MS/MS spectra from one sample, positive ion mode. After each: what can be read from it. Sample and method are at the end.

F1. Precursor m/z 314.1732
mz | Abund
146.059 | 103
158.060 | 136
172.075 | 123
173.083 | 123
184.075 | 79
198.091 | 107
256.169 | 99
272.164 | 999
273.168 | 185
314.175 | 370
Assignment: Composition C19H24NO3+; not identified further. Observed at 649 s.

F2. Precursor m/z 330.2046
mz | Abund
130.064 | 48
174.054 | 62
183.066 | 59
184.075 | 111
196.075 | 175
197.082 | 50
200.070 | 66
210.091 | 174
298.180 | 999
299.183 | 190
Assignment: Likely formula C20H27NO3 ([M+H]+, ion C20H28NO3+). Estimated probability 0.70. Observed at 649 s.
Structure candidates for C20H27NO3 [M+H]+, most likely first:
  CCCCCCCCCc1[nH]c2ccccc2c(=O)c1C(=O)OC (in silico) (0.07)
  CCCCCCCCCC(=O)c1c(C(=O)OC)[nH]c2ccccc12 (in silico) (0.05)
  none of these (0.88)
Peak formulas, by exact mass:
  m/z 298.180 C19H24NO2+
  m/z 200.070 C12H10NO2+
  m/z 184.075 C12H10NO+
  m/z 174.054 C10H8NO2+
  m/z 130.064 C9H8N+

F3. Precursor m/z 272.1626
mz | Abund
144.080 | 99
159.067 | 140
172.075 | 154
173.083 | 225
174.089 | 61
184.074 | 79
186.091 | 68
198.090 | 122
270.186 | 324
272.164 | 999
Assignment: Likely HMHQ-N-oxide:db, CCCCC=CCc1c(C)c(O)c2ccccc2[n+]1[O-] (C17H21NO2, [M+H]+). Estimated probability 0.71. Observed at 650 s.
Structure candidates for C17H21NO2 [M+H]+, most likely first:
  HMHQ-N-oxide:db, CCCCC=CCc1c(C)c(O)c2ccccc2[n+]1[O-] (0.71)
  none of these (0.29)
Peak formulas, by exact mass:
  m/z 272.164 precursor
  m/z 198.090 C13H12NO+
  m/z 186.091 C12H12NO+
  m/z 184.074 C12H10NO+
  m/z 173.083 C11H11NO+•
  m/z 172.075 C11H10NO+
  m/z 159.067 C10H9NO+•
  m/z 144.080 C10H10N+

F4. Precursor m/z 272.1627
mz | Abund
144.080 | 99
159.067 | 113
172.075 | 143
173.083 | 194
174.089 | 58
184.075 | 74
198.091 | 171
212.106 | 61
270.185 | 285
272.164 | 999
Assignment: Likely HMHQ-N-oxide:db, CCCCC=CCc1c(C)c(O)c2ccccc2[n+]1[O-] (C17H21NO2, [M+H]+). Estimated probability 0.72. Observed at 653 s.
Structure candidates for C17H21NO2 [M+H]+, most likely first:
  HMHQ-N-oxide:db, CCCCC=CCc1c(C)c(O)c2ccccc2[n+]1[O-] (0.72)
  none of these (0.28)
Peak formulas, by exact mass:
  m/z 272.164 precursor
  m/z 212.106 C14H14NO+
  m/z 198.091 C13H12NO+
  m/z 184.075 C12H10NO+
  m/z 173.083 C11H11NO+•
  m/z 172.075 C11H10NO+
  m/z 159.067 C10H9NO+•
  m/z 144.080 C10H10N+

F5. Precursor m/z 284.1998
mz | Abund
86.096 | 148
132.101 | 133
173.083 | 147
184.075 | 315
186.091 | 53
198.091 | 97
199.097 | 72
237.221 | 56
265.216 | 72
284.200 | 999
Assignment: Ranked ion formulas (unconfirmed): C19H26NO+, score 0.73. The first would be C19H25NO as [M+H]+. If C19H26NO+: fragments: 198.091 C13H12NO+, 186.091 C12H12NO+, 184.075 C12H10NO+, 86.096 C5H12N+. Observed at 656 s.

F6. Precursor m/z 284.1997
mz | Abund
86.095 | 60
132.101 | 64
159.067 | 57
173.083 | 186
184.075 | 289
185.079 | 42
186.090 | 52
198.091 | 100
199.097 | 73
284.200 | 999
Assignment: Ranked ion formulas (unconfirmed): C19H26NO+, score 0.87. The first would be C19H25NO as [M+H]+. If C19H26NO+: fragments: 198.091 C13H12NO+, 186.090 C12H12NO+, 184.075 C12H10NO+, 86.095 C5H12N+. Observed at 657 s.

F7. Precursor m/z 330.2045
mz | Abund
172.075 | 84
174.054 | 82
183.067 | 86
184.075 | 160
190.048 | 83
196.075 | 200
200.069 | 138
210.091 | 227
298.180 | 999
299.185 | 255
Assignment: Ion formula probably C20H28NO3+. Observed at 659 s.

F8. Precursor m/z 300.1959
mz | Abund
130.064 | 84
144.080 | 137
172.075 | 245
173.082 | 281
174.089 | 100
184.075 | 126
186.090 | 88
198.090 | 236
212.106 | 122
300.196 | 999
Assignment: Fragments with one fitting formula: 144.080 C10H10N+, 130.064 C9H8N+. Often a marker: 130.064 (indole methylene); isomers are possible. Observed at 660 s.

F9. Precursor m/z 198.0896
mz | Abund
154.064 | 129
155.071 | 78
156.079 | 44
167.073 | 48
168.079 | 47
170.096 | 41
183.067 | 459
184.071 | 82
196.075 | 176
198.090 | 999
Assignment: Likely formula C13H11NO ([M+H]+, ion C13H12NO+). Estimated probability 0.87. Observed at 661 s.
Peak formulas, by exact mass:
  m/z 198.090 precursor
  m/z 183.067 C12H9NO+•
  m/z 170.096 C12H12N+
  m/z 168.079 C12H10N+
  m/z 156.079 C11H10N+
  m/z 154.064 C11H8N+

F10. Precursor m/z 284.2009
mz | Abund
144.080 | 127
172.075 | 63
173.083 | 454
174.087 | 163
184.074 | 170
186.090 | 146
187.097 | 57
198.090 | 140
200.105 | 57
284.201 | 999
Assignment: Fragments with one fitting formula: 144.080 C10H10N+. Observed at 661 s.

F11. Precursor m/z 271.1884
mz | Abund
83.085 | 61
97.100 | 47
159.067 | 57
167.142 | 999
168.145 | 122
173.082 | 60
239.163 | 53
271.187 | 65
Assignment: Ion formula probably C15H27O4+. Estimated probability 0.73. Observed at 662 s.
Peak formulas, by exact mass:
  m/z 271.187 precursor
  m/z 239.163 C14H23O3+
  m/z 167.142 C11H19O+
  m/z 97.100 C7H13+
  m/z 83.085 C6H11+

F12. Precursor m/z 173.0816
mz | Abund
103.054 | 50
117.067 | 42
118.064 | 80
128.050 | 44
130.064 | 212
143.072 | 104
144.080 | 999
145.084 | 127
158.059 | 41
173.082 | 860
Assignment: Precursor loses CH2O to 143.072. Fragments with one fitting formula: 144.080 C10H10N+, 130.064 C9H8N+, 118.064 C8H8N+, 103.054 C8H7+. Often a marker: 130.064 (indole methylene); isomers are possible. Observed at 662 s.

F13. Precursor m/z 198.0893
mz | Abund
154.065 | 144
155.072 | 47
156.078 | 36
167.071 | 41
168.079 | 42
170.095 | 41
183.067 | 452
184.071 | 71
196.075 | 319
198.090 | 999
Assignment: Likely formula C13H11NO ([M+H]+, ion C13H12NO+). Estimated probability 0.87. Observed at 662 s.
Peak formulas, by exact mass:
  m/z 198.090 precursor
  m/z 183.067 C12H9NO+•
  m/z 170.095 C12H12N+
  m/z 168.079 C12H10N+
  m/z 155.072 C11H9N+•
  m/z 154.065 C11H8N+

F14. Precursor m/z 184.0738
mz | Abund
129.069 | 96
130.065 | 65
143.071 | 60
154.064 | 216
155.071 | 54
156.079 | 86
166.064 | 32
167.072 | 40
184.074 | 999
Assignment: Tentatively Phenoxazine, c1ccc2c(c1)Nc1ccccc1O2 or a related isomer (C12H9NO, [M+H]+). Estimated probability 0.51. Observed at 662 s.
Structure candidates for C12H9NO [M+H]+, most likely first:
  Phenoxazine, c1ccc2c(c1)Nc1ccccc1O2 (0.22)
  none of these (0.78)
Peak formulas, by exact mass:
  m/z 184.074 precursor
  m/z 167.072 C12H9N+•
  m/z 166.064 C12H8N+
  m/z 156.079 C11H10N+
  m/z 154.064 C11H8N+
  m/z 143.071 C10H9N+•
  m/z 130.065 C9H8N+
  m/z 129.069 C10H9+

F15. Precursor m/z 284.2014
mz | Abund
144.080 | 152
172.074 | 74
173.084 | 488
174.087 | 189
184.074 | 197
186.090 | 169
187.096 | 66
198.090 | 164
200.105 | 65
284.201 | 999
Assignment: Fragments with one fitting formula: 144.080 C10H10N+. Observed at 663 s.

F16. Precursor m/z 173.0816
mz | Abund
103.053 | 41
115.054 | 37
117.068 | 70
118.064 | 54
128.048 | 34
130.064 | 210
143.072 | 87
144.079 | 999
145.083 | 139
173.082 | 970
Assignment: Fragments with one fitting formula: 130.064 C9H8N+, 118.064 C8H8N+. Often a marker: 130.064 (indole methylene); isomers are possible. Observed at 663 s.

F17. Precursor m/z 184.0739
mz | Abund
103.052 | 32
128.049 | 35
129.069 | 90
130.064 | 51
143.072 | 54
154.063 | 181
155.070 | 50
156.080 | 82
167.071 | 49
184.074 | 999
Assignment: Tentatively Phenoxazine, c1ccc2c(c1)Nc1ccccc1O2 or a related isomer (C12H9NO, [M+H]+). Estimated probability 0.51. Observed at 664 s.
Structure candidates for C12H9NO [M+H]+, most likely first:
  Phenoxazine, c1ccc2c(c1)Nc1ccccc1O2 (0.22)
  none of these (0.78)
Peak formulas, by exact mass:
  m/z 184.074 precursor
  m/z 167.071 C12H9N+•
  m/z 156.080 C11H10N+
  m/z 154.063 C11H8N+
  m/z 143.072 C10H9N+•
  m/z 130.064 C9H8N+
  m/z 129.069 C10H9+
  m/z 128.049 C9H6N+

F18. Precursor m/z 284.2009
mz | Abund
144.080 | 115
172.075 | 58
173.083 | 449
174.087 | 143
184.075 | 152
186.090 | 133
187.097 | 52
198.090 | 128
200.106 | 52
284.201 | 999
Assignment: Fragments with one fitting formula: 144.080 C10H10N+. Observed at 675 s.

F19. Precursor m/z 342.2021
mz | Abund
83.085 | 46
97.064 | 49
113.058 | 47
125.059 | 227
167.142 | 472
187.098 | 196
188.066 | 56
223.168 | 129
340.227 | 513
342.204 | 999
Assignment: Ion formula probably C19H29NNaO3+. A better scan would help confirm this. Estimated probability 0.80. Observed at 680 s.
Peak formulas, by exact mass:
  m/z 342.204 precursor
  m/z 223.168 C14H23O2+
  m/z 188.066 C9H11NNaO2+
  m/z 187.098 C12H13NO+•
  m/z 167.142 C11H19O+
  m/z 125.059 C7H9O2+
  m/z 113.058 C6H9O2+
  m/z 97.064 C6H9O+
  m/z 83.085 C6H11+

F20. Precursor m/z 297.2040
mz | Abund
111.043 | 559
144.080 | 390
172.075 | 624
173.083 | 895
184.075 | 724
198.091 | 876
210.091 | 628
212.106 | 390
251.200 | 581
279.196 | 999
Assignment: Fragments with one fitting formula: 144.080 C10H10N+. Observed at 683 s.

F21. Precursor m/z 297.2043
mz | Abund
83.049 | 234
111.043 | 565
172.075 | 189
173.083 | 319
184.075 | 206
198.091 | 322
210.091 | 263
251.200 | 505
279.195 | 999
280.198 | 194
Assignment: Likely formula C17H28O4 ([M+H]+, ion C17H29O4+). A better scan would help confirm this. Estimated probability 0.87. Observed at 686 s.
Peak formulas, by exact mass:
  m/z 279.195 C17H27O3+
  m/z 251.200 C16H27O2+
  m/z 111.043 C6H7O2+
  m/z 83.049 C5H7O+

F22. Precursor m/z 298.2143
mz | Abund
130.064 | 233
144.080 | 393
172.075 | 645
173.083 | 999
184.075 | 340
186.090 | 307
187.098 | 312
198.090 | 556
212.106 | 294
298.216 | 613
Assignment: Ranked ion formulas (unconfirmed): C20H28NO+, score 0.87. The first would be C20H27NO as [M+H]+. If C20H28NO+: assigned ions: 212.106 C14H14NO+, 198.090 C13H12NO+, 186.090 C12H12NO+, 184.075 C12H10NO+, 172.075 C11H10NO+, 144.080 C10H10N+, 130.064 C9H8N+. Observed at 692 s.

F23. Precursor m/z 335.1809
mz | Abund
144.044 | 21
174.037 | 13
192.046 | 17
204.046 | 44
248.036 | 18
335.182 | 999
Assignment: Ion formula probably C17H28NaO5+. Another ion of the same compound would help confirm this. Observed at 694 s.

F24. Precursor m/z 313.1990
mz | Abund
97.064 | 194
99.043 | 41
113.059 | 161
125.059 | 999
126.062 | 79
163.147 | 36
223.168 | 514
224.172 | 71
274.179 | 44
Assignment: Likely formula C17H28O5 ([M+H]+, ion C17H29O5+). Estimated probability 0.73. Observed at 694 s.
Peak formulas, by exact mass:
  m/z 223.168 C14H23O2+
  m/z 125.059 C7H9O2+
  m/z 113.059 C6H9O2+
  m/z 99.043 C5H7O2+
  m/z 97.064 C6H9O+

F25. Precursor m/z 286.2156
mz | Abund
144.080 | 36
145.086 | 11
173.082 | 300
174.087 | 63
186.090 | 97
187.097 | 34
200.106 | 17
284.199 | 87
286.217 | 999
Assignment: Ranked ion formulas (unconfirmed): C19H28NO+, score 0.75. The first would be C19H27NO as [M+H]+. If C19H28NO+: fragment formulas: 200.106 C13H14NO+, 186.090 C12H12NO+, 144.080 C10H10N+. Observed at 695 s.

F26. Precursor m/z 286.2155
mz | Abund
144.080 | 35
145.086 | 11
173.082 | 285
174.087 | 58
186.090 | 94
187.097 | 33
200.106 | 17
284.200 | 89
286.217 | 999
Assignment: Likely HMNQ, CCCCCCCCCc1[nH]c2ccccc2c(=O)c1C (C19H27NO, [M+H]+). Class: Quinolines and derivatives. Estimated probability 0.81. Observed at 696 s.
Structure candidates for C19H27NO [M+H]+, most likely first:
  HMNQ, CCCCCCCCCc1[nH]c2ccccc2c(=O)c1C (0.81)
  none of these (0.19)
Peak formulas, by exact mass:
  m/z 286.217 precursor
  m/z 200.106 C13H14NO+ (*CCCc1[nH]c2ccccc2c(=O)c1C)
  m/z 186.090 C12H12NO+ (*CCc1[nH]c2ccccc2c(=O)c1C)
  m/z 173.082 C11H11NO+•
  m/z 144.080 C10H10N+

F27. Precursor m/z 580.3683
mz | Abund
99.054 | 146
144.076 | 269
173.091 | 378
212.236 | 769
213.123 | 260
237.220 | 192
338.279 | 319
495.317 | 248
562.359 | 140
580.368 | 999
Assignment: Ranked ion formulas (unconfirmed): C29H50N5O7+, score 0.11. Precursor loses H2O to 562.359. Fragments with one fitting formula: 173.091 C7H13N2O3+, 144.076 C5H10N3O2+, 99.054 C4H7N2O+. Observed at 697 s.

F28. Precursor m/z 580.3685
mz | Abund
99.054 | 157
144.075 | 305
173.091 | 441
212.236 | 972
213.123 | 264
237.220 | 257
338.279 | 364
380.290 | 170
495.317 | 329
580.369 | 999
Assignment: Fragments with one fitting formula: 173.091 C7H13N2O3+, 144.075 C5H10N3O2+, 99.054 C4H7N2O+. Observed at 699 s.

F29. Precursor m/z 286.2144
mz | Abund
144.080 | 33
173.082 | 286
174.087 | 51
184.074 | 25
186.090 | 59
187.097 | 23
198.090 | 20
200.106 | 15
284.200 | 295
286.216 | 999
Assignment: Likely HMNQ, CCCCCCCCCc1[nH]c2ccccc2c(=O)c1C (C19H27NO, [M+H]+). Class: Quinolines and derivatives. Estimated probability 0.78. Observed at 701 s.
Structure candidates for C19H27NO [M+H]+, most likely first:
  HMNQ, CCCCCCCCCc1[nH]c2ccccc2c(=O)c1C (0.78)
  3-methyl-2-nonan-5-yl-1H-quinolin-4-one, CCCCC(CCCC)c1[nH]c2ccccc2c(=O)c1C (0.05)
  none of these (0.17)
Peak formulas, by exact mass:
  m/z 286.216 precursor
  m/z 200.106 C13H14NO+ (*CCCc1[nH]c2ccccc2c(=O)c1C)
  m/z 186.090 C12H12NO+ (*CCc1[nH]c2ccccc2c(=O)c1C)
  m/z 173.082 C11H11NO+•
  m/z 144.080 C10H10N+

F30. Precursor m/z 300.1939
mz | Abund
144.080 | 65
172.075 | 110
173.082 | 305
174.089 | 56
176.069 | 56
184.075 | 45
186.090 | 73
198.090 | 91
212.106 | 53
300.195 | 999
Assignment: Tentatively 1-hydroxy-3-methyl-2-[(E)-non-2-enyl]quinolin-4-one, CCCCCCC=CCc1c(C)c(=O)c2ccccc2n1O (C19H25NO2, [M+H]+). Estimated probability 0.58. Observed at 701 s.
Structure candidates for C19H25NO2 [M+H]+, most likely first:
  1-hydroxy-3-methyl-2-[(E)-non-2-enyl]quinolin-4-one, CCCCCCC=CCc1c(C)c(=O)c2ccccc2n1O (0.58)
  none of these (0.42)
Peak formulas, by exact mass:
  m/z 300.195 precursor
  m/z 212.106 C14H14NO+
  m/z 198.090 C13H12NO+
  m/z 186.090 C12H12NO+
  m/z 184.075 C12H10NO+
  m/z 176.069 C10H10NO2+
  m/z 173.082 C11H11NO+•
  m/z 172.075 C11H10NO+
  m/z 144.080 C10H10N+

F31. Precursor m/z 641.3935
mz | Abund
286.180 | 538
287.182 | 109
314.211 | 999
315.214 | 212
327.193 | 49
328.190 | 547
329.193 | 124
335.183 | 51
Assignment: Ranked ion formulas (unconfirmed): C31H58N2NaO10+, score 0.22. Observed at 701 s.

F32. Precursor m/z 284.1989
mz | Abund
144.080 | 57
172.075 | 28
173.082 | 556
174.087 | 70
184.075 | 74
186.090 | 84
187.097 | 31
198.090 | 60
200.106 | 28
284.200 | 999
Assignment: Tentatively 3-methyl-2-[(E)-non-2-enyl]-1H-quinolin-4-one, CCCCCCC=CCc1[nH]c2ccccc2c(=O)c1C (C19H25NO, [M+H]+). Estimated probability 0.62. Observed at 703 s.
Structure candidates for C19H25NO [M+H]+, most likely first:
  3-methyl-2-[(E)-non-2-enyl]-1H-quinolin-4-one, CCCCCCC=CCc1[nH]c2ccccc2c(=O)c1C (0.62)
  2-methyl-3-[(Z)-non-2-enyl]-1H-quinolin-4-one, CCCCCCC=CCc1c(C)[nH]c2ccccc2c1=O (0.06)
  none of these (0.32)
Peak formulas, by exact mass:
  m/z 284.200 precursor
  m/z 200.106 C13H14NO+
  m/z 198.090 C13H12NO+
  m/z 186.090 C12H12NO+
  m/z 184.075 C12H10NO+
  m/z 173.082 C11H11NO+•
  m/z 172.075 C11H10NO+
  m/z 144.080 C10H10N+

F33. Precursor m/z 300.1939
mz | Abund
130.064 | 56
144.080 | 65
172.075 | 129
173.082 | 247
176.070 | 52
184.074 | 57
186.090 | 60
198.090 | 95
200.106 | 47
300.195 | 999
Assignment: Tentatively 1-hydroxy-3-methyl-2-[(E)-non-2-enyl]quinolin-4-one, CCCCCCC=CCc1c(C)c(=O)c2ccccc2n1O (C19H25NO2, [M+H]+). Class: Quinolines and derivatives. Estimated probability 0.57. Observed at 703 s.
Structure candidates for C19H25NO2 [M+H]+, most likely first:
  1-hydroxy-3-methyl-2-[(E)-non-2-enyl]quinolin-4-one, CCCCCCC=CCc1c(C)c(=O)c2ccccc2n1O (0.57)
  none of these (0.43)
Peak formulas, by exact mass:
  m/z 300.195 precursor
  m/z 200.106 C13H14NO+
  m/z 198.090 C13H12NO+
  m/z 186.090 C12H12NO+
  m/z 184.074 C12H10NO+
  m/z 176.070 C10H10NO2+
  m/z 173.082 C11H11NO+•
  m/z 172.075 C11H10NO+
  m/z 144.080 C10H10N+
  m/z 130.064 C9H8N+

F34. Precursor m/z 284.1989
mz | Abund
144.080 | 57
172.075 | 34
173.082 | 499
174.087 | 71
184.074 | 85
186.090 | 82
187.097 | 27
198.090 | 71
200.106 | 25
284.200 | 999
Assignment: Tentatively 3-methyl-2-[(E)-non-2-enyl]-1H-quinolin-4-one, CCCCCCC=CCc1[nH]c2ccccc2c(=O)c1C (C19H25NO, [M+H]+). Estimated probability 0.62. Observed at 704 s.
Structure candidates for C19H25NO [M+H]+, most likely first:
  3-methyl-2-[(E)-non-2-enyl]-1H-quinolin-4-one, CCCCCCC=CCc1[nH]c2ccccc2c(=O)c1C (0.62)
  2-methyl-3-[(Z)-non-2-enyl]-1H-quinolin-4-one, CCCCCCC=CCc1c(C)[nH]c2ccccc2c1=O (0.06)
  none of these (0.32)
Peak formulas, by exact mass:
  m/z 284.200 precursor
  m/z 200.106 C13H14NO+
  m/z 198.090 C13H12NO+
  m/z 186.090 C12H12NO+
  m/z 184.074 C12H10NO+
  m/z 173.082 C11H11NO+•
  m/z 172.075 C11H10NO+
  m/z 144.080 C10H10N+

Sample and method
Species: Burkholderia
Mass spectrometer: impact
Time: 48 h
Medium: LB
Extract: ethyl acetate
Strain: Burkholderia thailandensis E264
Dataset: Burkholderia trimethoprim LB
MassIVE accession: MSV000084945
